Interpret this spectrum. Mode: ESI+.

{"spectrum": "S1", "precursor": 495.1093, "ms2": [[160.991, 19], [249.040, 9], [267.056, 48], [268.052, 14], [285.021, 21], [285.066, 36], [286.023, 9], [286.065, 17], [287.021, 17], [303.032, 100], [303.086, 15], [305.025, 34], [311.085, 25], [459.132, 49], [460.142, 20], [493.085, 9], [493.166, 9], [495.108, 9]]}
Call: Losses from the precursor: HCl to 459.132. Eluted at 2.9 min.

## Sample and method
Sample origin: Homo sapiens
Acquired on: maXis
Material: feces
Clinical group: healthy
Data set: DrugMetabolism
